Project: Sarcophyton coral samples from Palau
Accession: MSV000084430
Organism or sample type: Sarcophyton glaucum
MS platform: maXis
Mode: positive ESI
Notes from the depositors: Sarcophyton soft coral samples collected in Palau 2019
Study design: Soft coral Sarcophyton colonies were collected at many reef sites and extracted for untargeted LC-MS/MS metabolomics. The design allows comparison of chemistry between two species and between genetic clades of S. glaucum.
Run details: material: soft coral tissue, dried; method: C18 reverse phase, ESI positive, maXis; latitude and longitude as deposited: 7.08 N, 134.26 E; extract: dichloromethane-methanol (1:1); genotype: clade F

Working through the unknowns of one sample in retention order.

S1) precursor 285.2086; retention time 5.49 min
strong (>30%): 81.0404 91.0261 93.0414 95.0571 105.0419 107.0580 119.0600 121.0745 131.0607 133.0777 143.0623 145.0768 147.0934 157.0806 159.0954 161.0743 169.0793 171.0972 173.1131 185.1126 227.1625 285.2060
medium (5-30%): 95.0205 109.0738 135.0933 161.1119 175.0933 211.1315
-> Low-mass fragments fit 131.0607 C8H7N2+, 119.0600 C7H7N2+.

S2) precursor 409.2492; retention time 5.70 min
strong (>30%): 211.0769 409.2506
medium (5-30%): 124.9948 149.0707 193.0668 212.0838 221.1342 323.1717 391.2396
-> Tentative composition C25H33N2O3+.

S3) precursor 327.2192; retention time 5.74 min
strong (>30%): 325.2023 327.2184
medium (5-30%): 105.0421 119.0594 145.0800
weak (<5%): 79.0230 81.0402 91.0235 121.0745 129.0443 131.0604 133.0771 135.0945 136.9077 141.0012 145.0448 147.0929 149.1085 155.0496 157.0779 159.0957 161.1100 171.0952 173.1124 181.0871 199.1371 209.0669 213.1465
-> Low-mass fragments fit 131.0604 C8H7N2+, 129.0443 C8H5N2+.

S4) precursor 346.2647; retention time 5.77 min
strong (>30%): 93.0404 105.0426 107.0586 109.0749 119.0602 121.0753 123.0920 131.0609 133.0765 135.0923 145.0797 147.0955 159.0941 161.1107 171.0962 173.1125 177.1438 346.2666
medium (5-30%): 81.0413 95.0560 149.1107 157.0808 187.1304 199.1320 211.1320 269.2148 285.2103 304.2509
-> Low-mass fragments fit 133.0765 C8H9N2+, 131.0609 C8H7N2+, 123.0920 C7H11N2+, 119.0602 C7H7N2+.

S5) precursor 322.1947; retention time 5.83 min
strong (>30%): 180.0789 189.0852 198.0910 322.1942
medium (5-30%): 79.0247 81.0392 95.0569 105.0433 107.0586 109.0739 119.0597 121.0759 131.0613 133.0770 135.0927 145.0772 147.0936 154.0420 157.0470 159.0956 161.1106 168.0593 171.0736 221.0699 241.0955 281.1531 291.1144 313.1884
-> Low-mass fragments fit 121.0759 C7H9N2+.

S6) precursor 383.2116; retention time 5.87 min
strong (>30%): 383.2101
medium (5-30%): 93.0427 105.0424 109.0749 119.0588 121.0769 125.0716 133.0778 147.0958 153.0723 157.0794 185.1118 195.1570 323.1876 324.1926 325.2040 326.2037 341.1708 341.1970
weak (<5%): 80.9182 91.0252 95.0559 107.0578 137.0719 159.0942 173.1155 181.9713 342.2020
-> Low-mass fragments fit 125.0716 C6H9N2O+.

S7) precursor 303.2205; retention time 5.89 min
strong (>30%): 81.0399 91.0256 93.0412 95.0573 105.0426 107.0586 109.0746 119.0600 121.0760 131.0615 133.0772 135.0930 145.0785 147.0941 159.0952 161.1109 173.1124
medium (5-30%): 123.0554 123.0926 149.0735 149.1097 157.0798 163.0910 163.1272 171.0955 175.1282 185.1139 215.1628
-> Unknown.

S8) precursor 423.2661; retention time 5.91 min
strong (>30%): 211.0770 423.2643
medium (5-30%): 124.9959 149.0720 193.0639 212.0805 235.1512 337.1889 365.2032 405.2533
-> Tentative composition C26H35N2O3+. This scan alone may not settle the call.

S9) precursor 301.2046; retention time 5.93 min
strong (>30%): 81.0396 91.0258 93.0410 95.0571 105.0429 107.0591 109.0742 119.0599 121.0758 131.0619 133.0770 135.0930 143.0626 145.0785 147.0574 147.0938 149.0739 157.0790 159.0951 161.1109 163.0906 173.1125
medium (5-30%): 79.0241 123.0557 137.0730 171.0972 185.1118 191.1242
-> Low-mass fragments fit 123.0557 C6H7N2O+.

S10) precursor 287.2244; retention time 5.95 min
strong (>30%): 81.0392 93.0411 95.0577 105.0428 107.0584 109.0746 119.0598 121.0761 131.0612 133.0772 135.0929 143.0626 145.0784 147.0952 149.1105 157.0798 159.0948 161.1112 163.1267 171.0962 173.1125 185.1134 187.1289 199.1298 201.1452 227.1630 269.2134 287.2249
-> Neutral losses: H2O to 269.2134. Low-mass fragments fit 121.0761 C7H9N2+, 119.0598 C7H7N2+.

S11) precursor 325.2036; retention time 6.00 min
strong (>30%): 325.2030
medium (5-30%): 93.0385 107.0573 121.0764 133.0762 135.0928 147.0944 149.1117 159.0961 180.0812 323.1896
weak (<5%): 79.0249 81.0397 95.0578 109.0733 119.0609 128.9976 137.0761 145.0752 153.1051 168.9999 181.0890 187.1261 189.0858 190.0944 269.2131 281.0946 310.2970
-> Low-mass fragments fit 133.0762 C8H9N2+, 121.0764 C7H9N2+, 119.0609 C7H7N2+.

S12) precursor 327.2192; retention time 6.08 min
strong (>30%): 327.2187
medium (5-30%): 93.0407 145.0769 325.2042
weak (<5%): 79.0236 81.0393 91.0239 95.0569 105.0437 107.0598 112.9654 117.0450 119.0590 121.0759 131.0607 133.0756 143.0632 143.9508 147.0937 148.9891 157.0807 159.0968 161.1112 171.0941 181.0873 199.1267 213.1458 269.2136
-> Low-mass fragments fit 133.0756 C8H9N2+, 131.0607 C8H7N2+, 121.0759 C7H9N2+, 117.0450 C7H5N2+, 107.0598 C6H7N2+.

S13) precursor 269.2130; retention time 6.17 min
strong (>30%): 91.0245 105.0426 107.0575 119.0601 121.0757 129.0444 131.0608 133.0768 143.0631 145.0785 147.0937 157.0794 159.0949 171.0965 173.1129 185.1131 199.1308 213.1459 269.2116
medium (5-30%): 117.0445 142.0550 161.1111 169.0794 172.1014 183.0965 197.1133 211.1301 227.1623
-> Unassigned.

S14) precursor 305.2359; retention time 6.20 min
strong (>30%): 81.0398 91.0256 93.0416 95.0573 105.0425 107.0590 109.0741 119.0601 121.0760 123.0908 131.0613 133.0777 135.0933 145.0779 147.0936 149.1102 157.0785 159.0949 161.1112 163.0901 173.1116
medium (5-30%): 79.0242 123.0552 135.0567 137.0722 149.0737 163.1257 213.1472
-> Unknown.

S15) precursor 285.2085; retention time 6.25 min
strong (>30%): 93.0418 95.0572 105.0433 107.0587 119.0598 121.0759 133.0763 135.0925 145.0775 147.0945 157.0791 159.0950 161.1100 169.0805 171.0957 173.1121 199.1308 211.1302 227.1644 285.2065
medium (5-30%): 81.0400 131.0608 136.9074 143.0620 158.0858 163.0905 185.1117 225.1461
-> Low-mass fragments fit 133.0763 C8H9N2+, 131.0608 C8H7N2+, 121.0759 C7H9N2+, 119.0598 C7H7N2+.

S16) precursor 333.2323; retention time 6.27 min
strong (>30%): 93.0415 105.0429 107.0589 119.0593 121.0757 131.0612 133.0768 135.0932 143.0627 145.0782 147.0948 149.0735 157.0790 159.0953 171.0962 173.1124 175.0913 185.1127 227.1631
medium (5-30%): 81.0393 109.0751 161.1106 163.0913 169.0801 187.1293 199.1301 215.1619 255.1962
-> Low-mass fragments fit 121.0757 C7H9N2+.

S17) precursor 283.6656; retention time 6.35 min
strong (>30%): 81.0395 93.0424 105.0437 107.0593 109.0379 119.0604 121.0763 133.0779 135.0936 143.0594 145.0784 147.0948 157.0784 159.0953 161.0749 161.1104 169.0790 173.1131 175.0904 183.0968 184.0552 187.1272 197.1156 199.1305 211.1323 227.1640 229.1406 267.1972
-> Not annotated.

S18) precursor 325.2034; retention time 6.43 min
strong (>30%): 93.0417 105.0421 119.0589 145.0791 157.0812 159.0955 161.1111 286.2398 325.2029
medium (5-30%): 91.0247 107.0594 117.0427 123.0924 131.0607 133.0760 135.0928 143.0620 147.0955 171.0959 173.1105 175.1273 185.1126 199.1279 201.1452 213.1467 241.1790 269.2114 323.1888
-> Low-mass fragments fit 133.0760 C8H9N2+, 131.0607 C8H7N2+.

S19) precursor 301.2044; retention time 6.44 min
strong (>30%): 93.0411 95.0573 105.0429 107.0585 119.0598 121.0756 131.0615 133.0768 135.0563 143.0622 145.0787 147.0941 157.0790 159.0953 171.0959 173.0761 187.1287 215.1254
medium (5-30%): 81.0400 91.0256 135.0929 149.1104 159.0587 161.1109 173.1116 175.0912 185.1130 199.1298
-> No annotation.
